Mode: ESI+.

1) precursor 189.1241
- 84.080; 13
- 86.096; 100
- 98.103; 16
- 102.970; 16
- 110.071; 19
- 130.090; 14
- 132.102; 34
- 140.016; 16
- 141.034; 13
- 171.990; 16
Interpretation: Ion formula probably C8H17N2O3+. Much of the strong signal is not assigned to this ion. Retention 0.6 min.

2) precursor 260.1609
- 83.061; 20 C4H7N2+
- 84.045; 100 C4H6NO+
- 84.081; 20 C5H10N+
- 86.095; 77 C5H12N+
- 129.065; 17 C5H9N2O2+
- 132.102; 33 C6H14NO2+
- 143.117; 25 C7H15N2O+
- 196.145; 41 C10H18N3O+
- 197.128; 35 C10H17N2O2+
- 242.150; 55 C11H20N3O3+
Interpretation: [M+H]+ of C11H21N3O4; a weak lead is Gln-Leu, CC(C)CC(NC(=O)C(N)CCC(N)=O)C(=O)O or something close to it. (p = 0.51). Retention 0.6 min.
Candidates for C11H21N3O4 [M+H]+, with the chance of each: Gln-Leu, CC(C)CC(NC(=O)C(N)CCC(N)=O)C(=O)O (51%); Gln-Ile, CCC(C)C(NC(=O)C(N)CCC(N)=O)C(=O)O (5%); not listed (44%)

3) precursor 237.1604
- 105.071; 5
- 107.049; 100 C7H7O+
- 108.050; 10
- 120.082; 4 C8H10N+
- 121.066; 12
- 130.086; 4 C6H12NO2+
- 146.059; 5
- 149.061; 5 C9H9O2+
- 220.135; 13 C13H18NO2+
- 234.949; 6
Interpretation: Ion C13H21N2O2+, likely [M+H]+ of C13H20N2O2; structure open. (p = 0.80). Retention 0.7 min.

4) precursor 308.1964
- 120.080; 10 C8H10N+
- 130.103; 6
- 137.107; 100 C8H13N2+
- 188.069; 7
- 220.183; 7
- 221.166; 33 C13H21N2O+
- 262.193; 11 C15H24N3O+
- 264.206; 40 C15H26N3O+
- 266.185; 28 C14H24N3O2+
- 308.196; 65 C16H26N3O3+ (precursor)
Interpretation: Ion C16H26N3O3+, likely [M+H]+ of C16H25N3O3; structure open. This scan alone may not settle the call. (p = 0.76). Retention 0.9 min.

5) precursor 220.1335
- 103.052; 25
- 107.049; 15 C7H7O+
- 116.930; 7
- 120.080; 100 C8H10N+
- 130.068; 6
- 134.940; 15
- 153.103; 6
- 166.086; 9 C9H12NO2+
- 182.034; 8
- 201.068; 6
Interpretation: Ion C13H18NO2+, likely [M+H]+ of C13H17NO2; structure open. (p = 0.79). Retention 0.9 min.

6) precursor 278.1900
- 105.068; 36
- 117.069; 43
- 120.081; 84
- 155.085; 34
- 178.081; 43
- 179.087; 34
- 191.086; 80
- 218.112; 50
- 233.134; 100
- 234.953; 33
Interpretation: Ion formula C20H24N+; adduct and structure open. Much of the strong signal is not assigned to this ion. Retention 0.9 min.

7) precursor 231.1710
- 86.097; 37 C5H12N+
- 95.084; 19 C7H11+
- 114.039; 11
- 116.070; 100 C5H10NO2+
- 117.073; 14
- 158.925; 13
- 178.917; 15
- 186.929; 12
- 189.037; 13
- 201.070; 18
Interpretation: Ion C11H23N2O3+, likely [M+H]+ of C11H22N2O3; structure open. This scan alone may not settle the call. (p = 0.80). Retention 0.9 min.

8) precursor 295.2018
- 84.079; 9 C5H10N+
- 107.049; 44 C7H7O+
- 109.072; 9
- 120.082; 25 C8H10N+
- 129.100; 9
- 149.061; 15
- 161.108; 12 C10H13N2+
- 164.093; 27
- 206.118; 100 C12H16NO2+
- 207.119; 13
Interpretation: Ion C16H27N2O3+, likely [M+H]+ of C16H26N2O3; structure open. (p = 0.82). Retention 0.9 min.

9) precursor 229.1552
- 86.097; 26 C5H12N+
- 91.053; 5 C7H7+
- 107.048; 7 C7H7O+
- 110.070; 7
- 116.071; 100 C5H10NO2+
- 117.075; 14
- 120.087; 6
- 146.059; 6
- 194.154; 12
- 212.163; 14
Interpretation: Ion C11H21N2O3+, likely [M+H]+ of C11H20N2O3; structure open. (p = 0.86). Retention 1.0 min.

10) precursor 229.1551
- 84.080; 11 C5H10N+
- 84.957; 8
- 86.096; 32 C5H12N+
- 108.048; 7
- 110.070; 8
- 116.070; 100 C5H10NO2+
- 117.072; 20
- 122.055; 9
- 156.973; 8
- 181.985; 7
Interpretation: Ion C11H21N2O3+, likely [M+H]+ of C11H20N2O3; structure open. (p = 0.79). Retention 1.0 min.

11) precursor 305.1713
- 82.064; 13 C5H8N+
- 84.082; 12
- 100.075; 100 C5H10NO+
- 112.075; 13 C6H10NO+
- 113.070; 18 C5H9N2O+
- 120.081; 19 C8H10N+
- 127.051; 13 C5H7N2O2+
- 137.105; 16
- 146.080; 13 C6H12NO3+
- 190.050; 13
Interpretation: Ion C13H25N2O6+, likely [M+H]+ of C13H24N2O6; structure open. This scan alone may not settle the call. (p = 0.72). Retention 1.0 min.

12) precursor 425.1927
- 120.082; 28
- 136.076; 25 C8H10NO+
- 152.067; 17
- 196.096; 45 C10H14NO3+
- 214.108; 43 C10H16NO4+
- 263.141; 19 C19H19O+
- 275.140; 13 C15H19N2O3+
- 276.140; 13 C19H18NO+
- 389.171; 100 C20H25N2O6+
- 390.174; 28
Interpretation: Ion C20H29N2O8+, likely [M+H]+ of C20H28N2O8; structure open. Likely class: Carboxylic acids and derivatives. This scan alone may not settle the call. (p = 0.91). Retention 1.2 min.
Candidates for C20H28N2O8 [M+H]+, with the chance of each: O=C(O)C(Cc1ccccc1)NC(=O)C1CCCN1CC(=O)C(O)C(O)C(O)CO (in silico) (16%); O=C(O)C(Cc1ccccc1)NC(=O)C1CCCN1CC1(O)OC(CO)C(O)C1O (in silico) (6%); not listed (78%)

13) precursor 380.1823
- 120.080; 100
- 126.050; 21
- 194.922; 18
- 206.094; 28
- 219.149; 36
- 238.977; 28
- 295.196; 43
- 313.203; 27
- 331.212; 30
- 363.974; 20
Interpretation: By mass alone: 120.080 C8H10N+. Retention 1.3 min.

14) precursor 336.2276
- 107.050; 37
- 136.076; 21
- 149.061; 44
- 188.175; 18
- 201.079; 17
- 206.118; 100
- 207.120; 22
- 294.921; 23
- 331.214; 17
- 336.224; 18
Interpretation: Ion formula C18H30N3O3+; adduct and structure open. This scan alone may not settle the call. Retention 1.4 min.

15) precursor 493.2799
- 112.110; 37
- 155.117; 61 C8H15N2O+
- 169.138; 21
- 198.157; 20
- 212.175; 23 C11H22N3O+
- 229.203; 23
- 260.052; 31
- 265.093; 24 C11H13N4O4+
- 476.257; 27 C28H34N3O4+
- 493.279; 100 C28H37N4O4+ (precursor)
Interpretation: Ion formula probably C28H37N4O4+. This spectrum alone may not be enough to confirm it. (p = 0.64). Retention 1.4 min.
Candidates for C28H36N4O4 [M+H]+, with the chance of each: O=C1C2c3cc(ccc3OC2c2ccc(O)cc2)C2CC(O)=NCCCN1CCCCNCCCN2 (22%); O=C1CC2NCCCNCCCCN(CCCN1)C(=O)C=Cc1ccc(O)c(c1)Oc1ccc2cc1 (5%); O=C1CC2NCCCNCCCCN(CCCN1)C(=O)C1c3c(cccc32)OC1c1ccc(O)cc1 (3%); not listed (70%)

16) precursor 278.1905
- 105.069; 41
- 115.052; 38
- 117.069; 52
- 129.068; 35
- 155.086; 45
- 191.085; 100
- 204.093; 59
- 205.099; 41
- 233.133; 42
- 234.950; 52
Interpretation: Ion formula C20H24N+; adduct and structure open. Much of the strong signal is not assigned to this ion. Retention 1.4 min.

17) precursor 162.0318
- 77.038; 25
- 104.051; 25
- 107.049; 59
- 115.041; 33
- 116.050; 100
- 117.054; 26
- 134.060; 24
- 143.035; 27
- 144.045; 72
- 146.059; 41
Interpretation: Unknown. Retention 1.5 min.

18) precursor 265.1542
- 103.053; 19 C8H7+
- 107.048; 20 C7H7O+
- 120.081; 100 C8H10N+
- 121.084; 11
- 178.043; 11
- 188.030; 10
- 206.039; 10
- 220.028; 10
- 223.016; 7
- 224.051; 18
Interpretation: Ion C14H21N2O3+, likely [M+H]+ of C14H20N2O3; structure open. (p = 0.88). Retention 1.5 min.

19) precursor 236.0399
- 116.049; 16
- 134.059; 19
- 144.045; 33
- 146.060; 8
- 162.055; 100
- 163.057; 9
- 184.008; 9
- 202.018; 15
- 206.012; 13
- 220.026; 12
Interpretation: No confident match or formula. Retention 1.6 min.

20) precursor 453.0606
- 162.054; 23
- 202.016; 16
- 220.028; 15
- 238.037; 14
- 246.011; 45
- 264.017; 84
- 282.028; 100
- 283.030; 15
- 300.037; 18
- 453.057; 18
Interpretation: Candidate ion formulas, none certain: C18H17N2O10S+ (100% of fragment height). The first would be C18H16N2O10S as [M+H]+. Under C18H17N2O10S+: assigned ions: 282.028 C8H12NO8S+, 264.017 C8H10NO7S+, 202.016 C7H8NO4S+, 162.054 C9H8NO2+. Retention 1.6 min.

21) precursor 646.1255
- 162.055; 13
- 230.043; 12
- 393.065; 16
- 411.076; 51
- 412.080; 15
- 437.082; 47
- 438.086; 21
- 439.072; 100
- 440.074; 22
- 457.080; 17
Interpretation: Candidate ion formulas, none certain: C25H28NO19+ (97% of fragment height). Retention 1.6 min.

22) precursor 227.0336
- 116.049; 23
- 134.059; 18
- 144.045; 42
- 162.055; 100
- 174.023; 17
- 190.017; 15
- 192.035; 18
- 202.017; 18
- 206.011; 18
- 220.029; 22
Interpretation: No confident match or formula. Retention 1.7 min.

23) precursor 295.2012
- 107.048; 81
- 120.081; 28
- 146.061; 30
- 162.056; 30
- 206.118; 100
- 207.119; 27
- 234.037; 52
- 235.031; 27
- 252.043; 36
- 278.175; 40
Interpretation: Ion C16H27N2O3+, likely [M+H]+ of C16H26N2O3; structure open. Much of the strong signal is not assigned to this ion. Retention 1.8 min.

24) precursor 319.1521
- 110.072; 25 C5H8N3+
- 150.054; 39
- 151.062; 23 C6H7N4O+
- 151.122; 56 C9H15N2+
- 231.075; 32
- 259.119; 31 C13H15N4O2+
- 260.121; 22
- 277.130; 100 C13H17N4O3+
- 278.225; 20
- 302.126; 21 C14H16N5O3+
Interpretation: Ion formula probably C14H19N6O3+. This scan alone may not settle the call. (p = 0.68). Retention 1.9 min.

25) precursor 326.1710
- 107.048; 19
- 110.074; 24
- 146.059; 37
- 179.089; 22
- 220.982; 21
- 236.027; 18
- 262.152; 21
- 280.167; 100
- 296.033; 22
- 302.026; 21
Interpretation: Mass differences fit CH2O2 to 280.167. Candidate ion formulas, none certain: C15H24N3O5+ (46% of fragment height). Retention 1.9 min.

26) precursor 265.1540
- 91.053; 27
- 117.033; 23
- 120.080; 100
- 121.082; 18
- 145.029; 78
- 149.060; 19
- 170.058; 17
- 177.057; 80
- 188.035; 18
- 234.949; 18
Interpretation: Ion formula probably C14H21N2O3+. Much of the strong signal is not assigned to this ion. Retention 2.0 min.

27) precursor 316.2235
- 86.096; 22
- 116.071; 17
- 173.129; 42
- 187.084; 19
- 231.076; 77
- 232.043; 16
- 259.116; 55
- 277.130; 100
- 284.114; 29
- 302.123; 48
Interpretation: By mass alone: 116.071 C5H10NO2+, 86.096 C5H12N+. Retention 2.0 min.

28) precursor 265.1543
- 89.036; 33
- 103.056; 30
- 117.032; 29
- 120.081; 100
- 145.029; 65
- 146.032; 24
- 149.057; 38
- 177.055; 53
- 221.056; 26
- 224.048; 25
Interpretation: Ion C14H21N2O3+, likely [M+H]+ of C14H20N2O3; structure open. Much of the strong signal is not assigned to this ion. Retention 2.0 min.

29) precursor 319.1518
- 173.129; 17
- 187.087; 12 C11H11N2O+
- 231.077; 25 C12H11N2O3+
- 233.140; 16 C12H17N4O+
- 259.118; 42 C13H15N4O2+
- 260.122; 17
- 277.130; 100 C13H17N4O3+
- 284.115; 29 C14H14N5O2+
- 302.124; 22 C14H16N5O3+
- 303.128; 12
Interpretation: Ion formula probably C14H19N6O3+. (p = 0.74). Retention 2.0 min.

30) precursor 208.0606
- 89.041; 16
- 107.048; 9
- 116.047; 36
- 134.060; 32 C8H8NO+
- 144.044; 67 C9H6NO+
- 148.039; 13 C8H6NO2+
- 156.972; 10
- 162.055; 100 C9H8NO2+
- 163.058; 11
- 174.983; 12
Interpretation: Ion formula C10H10NO4+; adduct and structure open. This scan alone may not settle the call. (p = 0.95). Retention 2.1 min.

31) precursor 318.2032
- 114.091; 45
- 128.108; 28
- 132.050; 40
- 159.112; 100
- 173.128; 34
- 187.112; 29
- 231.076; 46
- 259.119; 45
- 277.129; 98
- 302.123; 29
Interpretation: Ion formula probably C14H28N3O5+. This scan alone may not settle the call. Much of the strong signal is not assigned to this ion. Retention 2.1 min.

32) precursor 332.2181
- 98.060; 17 C5H8NO+
- 101.071; 20 C4H9N2O+
- 128.107; 29 C7H14NO+
- 157.131; 16
- 173.129; 100 C8H17N2O2+
- 174.134; 20
- 201.125; 16 C9H17N2O3+
- 231.172; 18 C11H23N2O3+
- 312.933; 16
- 314.875; 16
Interpretation: Ion formula probably C15H30N3O5+. (p = 0.57). Retention 2.2 min.
Candidates for C15H29N3O5 [M+H]+, with the chance of each: Thr-Val-Leu, CC(C)CC(NC(=O)C(NC(=O)C(N)C(C)O)C(C)C)C(=O)O (15%); Ser-Leu-Leu, CC(C)CC(NC(=O)C(CC(C)C)NC(=O)C(N)CO)C(=O)O (5%); Ser-Ile-Ile, CCC(C)C(NC(=O)C(NC(=O)C(N)CO)C(C)CC)C(=O)O (5%); not listed (75%)

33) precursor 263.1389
- 103.053; 23 C8H7+
- 107.049; 12 C7H7O+
- 116.070; 19 C5H10NO2+
- 117.033; 11 C8H5O+
- 117.074; 13
- 120.081; 100 C8H10N+
- 121.082; 10
- 148.036; 13
- 213.927; 9
- 234.952; 16
Interpretation: Ion C14H19N2O3+, likely [M+H]+ of C14H18N2O3; structure open. Likely class: Carboxylic acids and derivatives. (p = 0.81). Retention 2.2 min.

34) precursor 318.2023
- 86.096; 27 C5H12N+
- 94.066; 12 C6H8N+
- 102.093; 14
- 114.091; 19 C6H12NO+
- 116.070; 10 C5H10NO2+
- 159.113; 100 C7H15N2O2+
- 160.117; 14
- 173.127; 14 C8H17N2O2+
- 277.126; 19
- 302.126; 14
Interpretation: Ion formula probably C14H28N3O5+. (p = 0.85). Retention 2.3 min.
Candidates for C14H27N3O5 [M+H]+, with the chance of each: Ser-Val-Leu, CC(C)CC(NC(=O)C(NC(=O)C(N)CO)C(C)C)C(=O)O (5%); Leu-Ser-Val, CC(C)CC(N)C(=O)NC(CO)C(=O)NC(C(=O)O)C(C)C (4%); Ser-Val-Ile, CCC(C)C(NC(=O)C(NC(=O)C(N)CO)C(C)C)C(=O)O (4%); not listed (87%)

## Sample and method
Sample origin: Mus musculus
MS platform: maXis
Study design: Fecal metabolomics of young male mice given human milk oligosaccharides or related oligosaccharides (2FL, 3SL, 6SL, GOS, pooled HMO) in drinking water. Feces were sampled before, during and after treatment to follow the metabolic effect over time.
This injection: treatment: pHMO in drinking water; material: feces; treatment stage: Post-treatment; time: day after treatment: d15; method: C18 reverse phase, positive ESI LC-MS/MS
Repository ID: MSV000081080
